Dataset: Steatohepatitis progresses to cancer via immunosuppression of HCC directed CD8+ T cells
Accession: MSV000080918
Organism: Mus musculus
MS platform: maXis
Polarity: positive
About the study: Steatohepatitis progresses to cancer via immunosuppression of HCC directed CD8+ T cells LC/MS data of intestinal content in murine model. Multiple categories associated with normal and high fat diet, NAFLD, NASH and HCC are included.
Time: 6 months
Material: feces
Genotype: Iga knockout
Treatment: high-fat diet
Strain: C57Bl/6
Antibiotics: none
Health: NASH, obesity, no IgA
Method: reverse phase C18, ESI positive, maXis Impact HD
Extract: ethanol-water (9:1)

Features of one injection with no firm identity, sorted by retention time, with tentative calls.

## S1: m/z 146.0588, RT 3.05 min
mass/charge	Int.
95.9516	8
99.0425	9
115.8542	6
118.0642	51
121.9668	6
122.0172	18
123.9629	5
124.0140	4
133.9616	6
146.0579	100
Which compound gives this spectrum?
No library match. Formula: undetermined. Losses from the precursor: CO to 118.0642. By mass alone: 118.0642 C8H8N+.

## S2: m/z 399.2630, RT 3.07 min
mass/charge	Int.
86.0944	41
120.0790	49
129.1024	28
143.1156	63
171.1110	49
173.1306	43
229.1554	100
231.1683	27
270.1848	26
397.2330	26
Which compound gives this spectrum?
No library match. Formula: undetermined. By mass alone: 129.1024 C6H13N2O+.

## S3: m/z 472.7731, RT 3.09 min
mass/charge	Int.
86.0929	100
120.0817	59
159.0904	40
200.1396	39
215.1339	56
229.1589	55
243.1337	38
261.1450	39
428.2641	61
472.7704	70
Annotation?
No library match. Formula: undetermined. By mass alone: 159.0904 C10H11N2+. Often a marker: 159.0904 (tryptophan immonium); isomers are possible.

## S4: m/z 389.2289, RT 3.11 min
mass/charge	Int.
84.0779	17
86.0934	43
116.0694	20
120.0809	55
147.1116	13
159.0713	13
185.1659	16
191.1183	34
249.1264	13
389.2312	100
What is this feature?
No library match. Formula: undetermined. By mass alone: 147.1116 C6H15N2O2+, 120.0809 C8H10N+, 116.0694 C5H10NO2+. Often a marker: 120.0809 (phenylalanine immonium); isomers are possible.

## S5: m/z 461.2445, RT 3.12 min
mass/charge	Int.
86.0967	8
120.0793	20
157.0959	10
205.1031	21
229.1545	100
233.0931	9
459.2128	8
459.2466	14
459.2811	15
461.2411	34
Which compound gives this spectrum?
Likely formula C20H36N4O6S ([M+H]+, ion C20H37N4O6S+). A better scan would help confirm this.
Chance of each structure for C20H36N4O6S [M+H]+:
  CCC(C)C(NC(=O)C1CCCN1C(=O)C(CCSC)NC(=O)C(N)C(C)O)C(=O)O (in silico) (0.09)
  CSCCC(NC(=O)C(N)C(C)O)C(=O)N1CCCC1C(=O)NC(CC(C)C)C(=O)O (in silico) (0.04)
  other (0.87)
Annotated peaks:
  461.2411 = precursor
  229.1545 = C11H21N2O3+
  205.1031 = C13H17S+
  157.0959 = C7H13N2O2+
  120.0793 = C8H10N+
  86.0967 = C5H12N+

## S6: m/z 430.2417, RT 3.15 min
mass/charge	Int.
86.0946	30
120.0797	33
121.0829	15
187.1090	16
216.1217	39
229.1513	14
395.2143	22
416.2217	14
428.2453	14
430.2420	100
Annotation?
Ion formula probably C21H36NO8+. A better scan would help confirm this. Much of the strong signal is not assigned to this ion.

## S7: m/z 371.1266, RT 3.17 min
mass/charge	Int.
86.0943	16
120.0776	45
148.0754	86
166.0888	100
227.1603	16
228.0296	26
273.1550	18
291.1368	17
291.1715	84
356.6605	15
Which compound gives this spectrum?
Ion formula probably C16H23N2O6S+. This ion alone may not settle the call.

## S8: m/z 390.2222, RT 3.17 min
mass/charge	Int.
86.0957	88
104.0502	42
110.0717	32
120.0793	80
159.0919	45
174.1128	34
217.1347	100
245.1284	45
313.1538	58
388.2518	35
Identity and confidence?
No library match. Formula: undetermined. By mass alone: 86.0957 C5H12N+. Often a marker: 86.0957 (leucine or isoleucine immonium); isomers are possible.

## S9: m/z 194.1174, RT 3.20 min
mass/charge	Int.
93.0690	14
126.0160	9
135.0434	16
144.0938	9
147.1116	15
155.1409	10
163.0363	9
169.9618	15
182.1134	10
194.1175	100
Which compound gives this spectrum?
Ion formula probably C11H16NO2+.

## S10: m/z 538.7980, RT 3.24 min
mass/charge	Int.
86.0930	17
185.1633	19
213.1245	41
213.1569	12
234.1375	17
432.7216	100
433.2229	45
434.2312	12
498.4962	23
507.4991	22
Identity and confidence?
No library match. Formula: undetermined.

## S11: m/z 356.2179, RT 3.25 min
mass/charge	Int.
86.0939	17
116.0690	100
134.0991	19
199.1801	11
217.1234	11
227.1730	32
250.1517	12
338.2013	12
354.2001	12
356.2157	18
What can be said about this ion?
Ion formula probably C17H30N3O5+. A better scan would help confirm this.

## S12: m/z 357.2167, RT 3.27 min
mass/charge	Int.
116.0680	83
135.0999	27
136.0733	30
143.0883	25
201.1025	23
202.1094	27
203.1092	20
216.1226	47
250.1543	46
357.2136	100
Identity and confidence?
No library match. Formula: undetermined.

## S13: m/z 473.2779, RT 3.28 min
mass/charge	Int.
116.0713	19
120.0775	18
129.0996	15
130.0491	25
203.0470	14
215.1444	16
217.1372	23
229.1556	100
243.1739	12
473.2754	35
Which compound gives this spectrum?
Ion formula probably C25H37N4O5+. A better scan would help confirm this.
Chance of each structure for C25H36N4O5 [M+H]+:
  CCC(C)C(NC(=O)C1CCCN1C(=O)C(Cc1ccccc1)NC(=O)C1CCCN1)C(=O)O (in silico) (0.12)
  other (0.88)
Annotated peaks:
  473.2754 = precursor
  243.1739 = C17H23O+
  229.1556 = C14H19N3+•
  130.0491 = C5H8NO3+

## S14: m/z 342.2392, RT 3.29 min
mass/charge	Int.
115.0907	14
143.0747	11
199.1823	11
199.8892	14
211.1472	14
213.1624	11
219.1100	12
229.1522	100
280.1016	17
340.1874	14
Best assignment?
The ion is C17H32N3O4+. A better scan would help confirm this. Much of the strong signal is not assigned to this ion.

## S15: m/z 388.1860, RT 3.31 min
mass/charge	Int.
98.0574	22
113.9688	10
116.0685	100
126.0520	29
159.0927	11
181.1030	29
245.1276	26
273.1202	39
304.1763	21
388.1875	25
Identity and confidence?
Ion formula probably C20H26N3O5+.

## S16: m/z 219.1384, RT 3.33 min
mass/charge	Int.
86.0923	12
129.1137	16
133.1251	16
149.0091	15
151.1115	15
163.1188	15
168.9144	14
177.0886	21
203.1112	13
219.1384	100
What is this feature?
The ion is C14H19O2+. A better scan would help confirm this. Much of the strong signal is not assigned to this ion.

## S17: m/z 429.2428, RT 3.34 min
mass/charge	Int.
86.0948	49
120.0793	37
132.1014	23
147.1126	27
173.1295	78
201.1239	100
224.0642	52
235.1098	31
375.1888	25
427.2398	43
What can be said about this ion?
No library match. Formula: undetermined. By mass alone: 132.1014 C6H14NO2+.

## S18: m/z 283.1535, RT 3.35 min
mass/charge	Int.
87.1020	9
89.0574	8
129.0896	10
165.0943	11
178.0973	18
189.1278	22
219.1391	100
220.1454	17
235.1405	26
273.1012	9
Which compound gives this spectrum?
Ion formula probably C15H23O5+.

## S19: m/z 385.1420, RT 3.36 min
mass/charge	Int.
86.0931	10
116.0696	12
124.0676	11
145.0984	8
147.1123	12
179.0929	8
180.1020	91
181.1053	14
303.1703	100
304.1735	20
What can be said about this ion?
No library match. Formula: undetermined. By mass alone: 147.1123 C6H15N2O2+, 116.0696 C5H10NO2+.

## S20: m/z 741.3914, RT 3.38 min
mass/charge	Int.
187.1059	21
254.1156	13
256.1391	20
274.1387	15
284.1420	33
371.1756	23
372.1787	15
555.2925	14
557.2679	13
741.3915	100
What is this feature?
Likely formula C36H52N8O9 ([M+H]+, ion C36H53N8O9+). Likely class: Polypeptides. A better scan would help confirm this.
Annotated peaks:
  741.3915 = precursor
  284.1420 = C21H18N+
  254.1156 = C16H16NO2+

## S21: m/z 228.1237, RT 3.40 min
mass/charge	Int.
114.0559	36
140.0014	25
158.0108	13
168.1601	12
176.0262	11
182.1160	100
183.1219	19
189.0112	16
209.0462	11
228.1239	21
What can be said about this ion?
The ion is C11H18NO4+. A better scan would help confirm this.

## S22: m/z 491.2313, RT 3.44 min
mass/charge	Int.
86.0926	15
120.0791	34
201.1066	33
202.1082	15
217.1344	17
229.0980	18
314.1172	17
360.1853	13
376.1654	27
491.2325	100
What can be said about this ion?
Ion formula probably C24H35N4O5S+. A better scan would help confirm this.

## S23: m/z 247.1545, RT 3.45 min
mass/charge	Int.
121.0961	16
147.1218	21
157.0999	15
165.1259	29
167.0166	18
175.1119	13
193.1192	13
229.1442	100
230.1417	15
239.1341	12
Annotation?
Ion formula probably C12H23O5+. A better scan would help confirm this.

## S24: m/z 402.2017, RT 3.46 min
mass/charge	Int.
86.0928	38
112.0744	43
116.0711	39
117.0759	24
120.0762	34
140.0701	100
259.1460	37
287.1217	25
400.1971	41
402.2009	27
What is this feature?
Ion formula probably C21H28N3O5+.
Chance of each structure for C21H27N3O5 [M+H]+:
  CC(=O)N1CCCC1C(=O)NC(Cc1ccccc1)C(=O)N1CCCC1C(=O)O (in silico) (0.11)
  other (0.89)
Annotated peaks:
  402.2009 = precursor
  259.1460 = C20H19+
  140.0701 = C7H10NO2+
  120.0762 = C3H10N3O2+
  116.0711 = C5H10NO2+
  112.0744 = C6H10NO+

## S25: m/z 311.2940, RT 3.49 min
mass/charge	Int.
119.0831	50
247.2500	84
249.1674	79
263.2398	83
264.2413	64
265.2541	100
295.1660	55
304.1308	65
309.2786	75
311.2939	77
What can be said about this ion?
Ion formula probably C20H39O2+. Much of the strong signal is not assigned to this ion.

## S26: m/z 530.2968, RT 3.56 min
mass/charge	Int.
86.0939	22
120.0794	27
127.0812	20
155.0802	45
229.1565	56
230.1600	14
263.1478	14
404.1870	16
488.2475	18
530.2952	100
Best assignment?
Ion formula probably C27H40N5O6+. A better scan would help confirm this.

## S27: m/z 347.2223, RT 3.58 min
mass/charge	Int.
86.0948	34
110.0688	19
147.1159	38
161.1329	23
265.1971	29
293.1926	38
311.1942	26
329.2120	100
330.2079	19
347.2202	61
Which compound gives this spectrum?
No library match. Formula: undetermined. By mass alone: 147.1159 C11H15+.

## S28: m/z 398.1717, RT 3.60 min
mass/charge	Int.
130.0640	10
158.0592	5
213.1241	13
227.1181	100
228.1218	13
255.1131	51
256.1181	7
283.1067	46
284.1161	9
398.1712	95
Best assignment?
Ion formula probably C21H24N3O5+. A better scan would help confirm this.

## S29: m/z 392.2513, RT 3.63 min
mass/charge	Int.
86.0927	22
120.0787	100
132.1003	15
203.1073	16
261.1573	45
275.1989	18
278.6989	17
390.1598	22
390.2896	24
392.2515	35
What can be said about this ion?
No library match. Formula: undetermined.

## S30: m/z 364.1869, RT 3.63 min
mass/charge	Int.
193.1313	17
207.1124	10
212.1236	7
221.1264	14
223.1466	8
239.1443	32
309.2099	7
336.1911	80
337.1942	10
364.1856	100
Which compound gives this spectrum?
The ion is C18H26N3O5+. A better scan would help confirm this.
Annotated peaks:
  364.1856 = precursor
  336.1911 = C17H26N3O4+ (loss of CO)
  223.1466 = C17H19+
  212.1236 = C6H18N3O5+
  207.1124 = C11H15N2O2+

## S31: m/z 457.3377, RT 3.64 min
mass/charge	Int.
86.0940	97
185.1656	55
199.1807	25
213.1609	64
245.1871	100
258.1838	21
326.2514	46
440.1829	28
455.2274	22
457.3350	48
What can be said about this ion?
The ion is C23H45N4O5+. A better scan would help confirm this.

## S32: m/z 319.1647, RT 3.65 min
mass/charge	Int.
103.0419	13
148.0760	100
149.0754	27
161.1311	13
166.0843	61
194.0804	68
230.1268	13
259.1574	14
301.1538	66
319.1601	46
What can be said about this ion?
Ion formula probably C17H23N2O4+.

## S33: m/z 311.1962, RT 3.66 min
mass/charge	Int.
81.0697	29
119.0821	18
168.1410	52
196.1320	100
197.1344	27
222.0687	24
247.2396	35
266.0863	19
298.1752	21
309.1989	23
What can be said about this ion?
Likely formula C16H26N2O4 ([M+H]+, ion C16H27N2O4+). Much of the strong signal is not assigned to this ion.

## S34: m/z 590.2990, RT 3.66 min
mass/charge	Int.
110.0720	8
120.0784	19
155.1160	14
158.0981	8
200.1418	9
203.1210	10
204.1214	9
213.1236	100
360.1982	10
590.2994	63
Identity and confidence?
The ion is C29H44N5O6S+. A better scan would help confirm this.
